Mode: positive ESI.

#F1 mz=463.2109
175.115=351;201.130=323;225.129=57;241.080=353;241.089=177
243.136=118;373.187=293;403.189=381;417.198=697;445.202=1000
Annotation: Mass differences fit H2O to 445.202, C2H4O2 to 403.189. Formula candidates: C23H29F2N4O4+ (score 0.09, explains 100%). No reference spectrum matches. Observed at 6.6 min.

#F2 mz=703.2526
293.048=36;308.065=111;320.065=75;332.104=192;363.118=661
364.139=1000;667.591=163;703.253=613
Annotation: Formula candidates: C42H39O10+ (score 0.11, explains 88%). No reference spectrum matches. Observed at 6.7 min.

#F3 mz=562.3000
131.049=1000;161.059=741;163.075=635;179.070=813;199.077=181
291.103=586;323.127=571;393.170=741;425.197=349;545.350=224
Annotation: Tentatively COc1cc(C(O)C(COC(=O)CC(C)C)Oc2ccc(C=CCOC(=O)CC(C)C)cc2OC)ccc1O or a related isomer (C30H40O9, [M+NH4]+). Estimated probability 0.51. Observed at 6.7 min.
Peak formulas, by exact mass: 131.049 C9H7O+; 161.059 C10H9O2+; 163.075 C10H11O2+; 179.070 C10H11O3+; 199.077 C13H11O2+; 291.103 C19H15O3+
Structure candidates for C30H40O9 [M+NH4]+, most likely first: COc1cc(C(O)C(COC(=O)CC(C)C)Oc2ccc(C=CCOC(=O)CC(C)C)cc2OC)ccc1O (0.41); none of these (0.59)

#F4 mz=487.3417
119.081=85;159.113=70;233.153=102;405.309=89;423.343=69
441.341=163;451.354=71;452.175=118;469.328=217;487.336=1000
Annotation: Ion formula probably C30H47O5+. Observed at 6.6 min.

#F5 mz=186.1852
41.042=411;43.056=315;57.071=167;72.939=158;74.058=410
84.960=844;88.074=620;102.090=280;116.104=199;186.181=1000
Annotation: Low-mass fragments fit 88.074 C4H10NO+, 74.058 C3H8NO+, 57.071 C4H9+, 43.056 C3H7+. No formula scored well. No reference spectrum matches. Observed at 6.6 min.

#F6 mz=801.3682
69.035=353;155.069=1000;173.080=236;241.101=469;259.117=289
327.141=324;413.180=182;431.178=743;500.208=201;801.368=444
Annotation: Low-mass fragments fit 69.035 C4H5O+. No formula scored well. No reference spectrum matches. Observed at 6.7 min.

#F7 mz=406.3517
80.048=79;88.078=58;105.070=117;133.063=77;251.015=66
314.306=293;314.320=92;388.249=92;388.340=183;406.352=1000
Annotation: Mass differences fit H2O to 388.340. Formula candidates: C22H48NO5+ (score 0.92, explains 60%). The first would be C22H47NO5 as [M+H]+. Under C22H48NO5+: peaks explained: 388.340 C22H46NO4+, 314.306 C19H40NO2+, 133.063 C9H9O+, 105.070 C8H9+, 80.048 C5H6N+. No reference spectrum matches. Observed at 6.6 min.

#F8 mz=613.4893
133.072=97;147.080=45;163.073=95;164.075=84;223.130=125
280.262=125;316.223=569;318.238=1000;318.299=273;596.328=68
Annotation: Ion formula probably C36H66N2NaO4+. Estimated probability 0.85. Observed at 6.7 min.
Peak formulas, by exact mass: 163.073 C8H12NaO2+; 223.130 C11H20NaO3+; 318.238 C18H33NNaO2+; 318.299 C18H40NO3+

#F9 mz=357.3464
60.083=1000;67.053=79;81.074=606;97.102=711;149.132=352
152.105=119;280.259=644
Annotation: Ion formula probably C21H45N2O2+. This scan alone may not settle the call. Observed at 6.6 min.

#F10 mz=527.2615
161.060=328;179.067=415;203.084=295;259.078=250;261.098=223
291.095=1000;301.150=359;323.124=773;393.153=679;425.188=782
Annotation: Composition C30H39O8+; not identified further. This scan alone may not settle the call. Estimated probability 0.93. Observed at 6.7 min.
Peak formulas, by exact mass: 161.060 C10H9O2+; 203.084 C16H11+; 261.098 C11H17O7+; 323.124 C20H19O4+; 393.153 C20H25O8+

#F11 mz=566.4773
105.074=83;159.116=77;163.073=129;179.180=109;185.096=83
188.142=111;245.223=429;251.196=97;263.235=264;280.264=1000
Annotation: Ion formula probably C34H64NO5+. This scan alone may not settle the call. Estimated probability 0.84. Observed at 6.7 min.
Peak formulas, by exact mass: 159.116 C12H15+; 179.180 C13H23+; 185.096 C13H13O+; 188.142 C13H18N+; 263.235 C18H31O+; 280.264 C18H34NO+

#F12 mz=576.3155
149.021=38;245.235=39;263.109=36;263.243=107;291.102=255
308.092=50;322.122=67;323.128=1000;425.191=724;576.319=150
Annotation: Ion formula probably C31H46NO9+. Some main peaks are unassigned, so the spectrum may be mixed. Observed at 6.7 min.

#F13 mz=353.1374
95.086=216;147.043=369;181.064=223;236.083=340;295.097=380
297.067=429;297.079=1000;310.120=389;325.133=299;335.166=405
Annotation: Low-mass fragments fit 95.086 C7H11+. No formula scored well. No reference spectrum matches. Observed at 6.7 min.

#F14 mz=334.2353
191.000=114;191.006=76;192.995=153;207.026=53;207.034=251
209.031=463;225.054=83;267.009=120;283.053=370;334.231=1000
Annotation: Composition C18H33NNaO3+; not identified further. Another ion of the same compound would help confirm this. Some main peaks are unassigned, so the spectrum may be mixed. Observed at 6.6 min.

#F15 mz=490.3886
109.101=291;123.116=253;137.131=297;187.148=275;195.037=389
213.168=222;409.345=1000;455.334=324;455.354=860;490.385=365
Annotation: Ion formula probably C30H52NO4+. Estimated probability 0.84. Observed at 6.7 min.
Peak formulas, by exact mass: 109.101 C8H13+; 123.116 C9H15+; 137.131 C10H17+; 187.148 C14H19+; 409.345 C29H45O+; 455.354 C30H47O3+; 490.385 precursor

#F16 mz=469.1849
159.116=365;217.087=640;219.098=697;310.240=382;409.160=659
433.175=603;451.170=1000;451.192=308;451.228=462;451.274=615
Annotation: Mass differences fit H2O to 451.170, C2H4O2 to 409.160. No formula scored well. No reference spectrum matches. Observed at 6.6 min.

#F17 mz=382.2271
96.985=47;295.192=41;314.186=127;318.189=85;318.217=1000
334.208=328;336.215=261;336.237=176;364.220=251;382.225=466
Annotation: No formula scored well. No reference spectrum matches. Observed at 6.7 min.

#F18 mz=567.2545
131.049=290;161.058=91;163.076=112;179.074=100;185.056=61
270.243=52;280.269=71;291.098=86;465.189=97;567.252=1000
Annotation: Tentatively COc1cc(C(O)C(COC(=O)CC(C)C)Oc2ccc(C=CCOC(=O)CC(C)C)cc2OC)ccc1O (C30H40O9, [M+Na]+). Class: Phenols. Estimated probability 0.63. Observed at 6.7 min.
Peak formulas, by exact mass: 131.049 C9H7O+; 161.058 C8H10NaO2+; 163.076 C10H11O2+; 185.056 C10H10NaO2+; 567.252 precursor
Structure candidates for C30H40O9 [M+Na]+, most likely first: COc1cc(C(O)C(COC(=O)CC(C)C)Oc2ccc(C=CCOC(=O)CC(C)C)cc2OC)ccc1O (0.63); none of these (0.37)

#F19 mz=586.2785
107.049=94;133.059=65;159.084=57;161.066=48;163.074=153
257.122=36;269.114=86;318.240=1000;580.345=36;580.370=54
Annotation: Ion formula probably C35H40NO7+. This scan alone may not settle the call. Estimated probability 0.69. Observed at 6.7 min.
Peak formulas, by exact mass: 107.049 C7H7O+; 163.074 C10H11O2+; 269.114 C17H17O3+; 318.240 C20H32NO2+

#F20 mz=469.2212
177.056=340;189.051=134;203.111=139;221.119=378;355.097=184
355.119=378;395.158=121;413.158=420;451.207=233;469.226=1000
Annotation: Mass differences fit H2O to 451.207, C4H8 to 413.158. No formula scored well. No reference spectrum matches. Observed at 6.7 min.

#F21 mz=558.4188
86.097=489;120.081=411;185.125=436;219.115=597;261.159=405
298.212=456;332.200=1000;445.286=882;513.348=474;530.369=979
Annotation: Low-mass fragments fit 120.081 C8H10N+, 86.097 C5H12N+. Often a marker: 120.081 (phenylalanine immonium), 86.097 (leucine or isoleucine immonium); isomers are possible. No formula scored well. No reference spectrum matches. Observed at 6.7 min.

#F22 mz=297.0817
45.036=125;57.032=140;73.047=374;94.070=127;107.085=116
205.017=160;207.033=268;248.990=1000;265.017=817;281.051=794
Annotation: Reads as siloxane background ion. Estimated probability 0.95. Observed at 6.6 min.

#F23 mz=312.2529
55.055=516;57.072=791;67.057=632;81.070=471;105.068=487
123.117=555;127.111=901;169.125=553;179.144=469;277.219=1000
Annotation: Composition C18H34NO3+; not identified further. Estimated probability 1.00. Observed at 6.6 min.
Peak formulas, by exact mass: 55.055 C4H7+; 81.070 C6H9+; 105.068 C8H9+; 123.117 C9H15+; 127.111 C8H15O+; 179.144 C12H19O+

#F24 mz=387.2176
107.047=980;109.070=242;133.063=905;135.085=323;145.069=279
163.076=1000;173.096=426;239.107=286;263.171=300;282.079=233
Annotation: Ion formula probably C23H31O5+. This scan alone may not settle the call. Some main peaks are unassigned, so the spectrum may be mixed. Observed at 6.6 min.

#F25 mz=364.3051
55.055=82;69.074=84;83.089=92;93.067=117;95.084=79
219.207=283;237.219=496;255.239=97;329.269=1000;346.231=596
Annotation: A weak lead: MG 16:0;O, C19H38O5, [M+NH4]+. Estimated probability 0.62. Observed at 6.6 min.
Peak formulas, by exact mass: 55.055 C4H7+; 95.084 C7H11+; 237.219 C16H29O+; 329.269 C19H37O4+

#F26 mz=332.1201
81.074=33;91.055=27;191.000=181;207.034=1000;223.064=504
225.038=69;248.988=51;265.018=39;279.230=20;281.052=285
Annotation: Reads as siloxane background ion. Estimated probability 0.95. Observed at 6.6 min.

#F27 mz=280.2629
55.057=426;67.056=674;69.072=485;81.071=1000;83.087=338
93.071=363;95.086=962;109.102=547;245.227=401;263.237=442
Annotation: Composition C18H34NO+; not identified further. Class: Fatty Acyls. Estimated probability 1.00. Observed at 6.6 min.
Peak formulas, by exact mass: 67.056 C5H7+; 81.071 C6H9+; 83.087 C6H11+; 93.071 C7H9+; 95.086 C7H11+; 109.102 C8H13+; 245.227 C18H29+; 263.237 C18H31O+

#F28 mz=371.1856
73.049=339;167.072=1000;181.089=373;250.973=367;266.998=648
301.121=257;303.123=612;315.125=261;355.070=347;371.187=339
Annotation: Reads as siloxane background ion. This scan alone may not settle the call. Estimated probability 0.93. Observed at 6.7 min.

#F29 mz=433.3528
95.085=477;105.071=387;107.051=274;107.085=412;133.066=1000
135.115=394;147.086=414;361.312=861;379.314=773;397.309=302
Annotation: Ion formula probably C24H49O6+. Estimated probability 0.57. Observed at 6.6 min.
Peak formulas, by exact mass: 95.085 C7H11+; 105.071 C8H9+; 107.051 C7H7O+; 107.085 C8H11+; 133.066 C9H9O+; 135.115 C10H15+; 361.312 C24H41O2+
Structure candidates for C24H48O6 [M+H]+, most likely first: Tetrasclerol F, CCCCCCCCCC(O)C(O)CCC(O)C(O)CCCCCCCCC(=O)O (0.32); [1,2,2,3,3-pentakis(hydroxymethyl)cyclooctadecyl]methanol, OCC1(CO)CCCCCCCCCCCCCCCC(CO)(CO)C1(CO)CO (0.05); none of these (0.63)

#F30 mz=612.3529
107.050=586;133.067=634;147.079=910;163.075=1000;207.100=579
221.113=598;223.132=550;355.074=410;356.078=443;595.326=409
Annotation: Mass differences fit NH3 to 595.326. No formula scored well. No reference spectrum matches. Observed at 6.7 min.

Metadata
Source given for the study: unidentified soil organisms
Acquired on: TripleTOF 5600
Study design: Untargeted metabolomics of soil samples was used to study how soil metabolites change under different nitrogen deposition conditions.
Material: soil
Method: positive mode, TripleTOF 5600
Dataset: Nitrogen deposition soil samples
MassIVE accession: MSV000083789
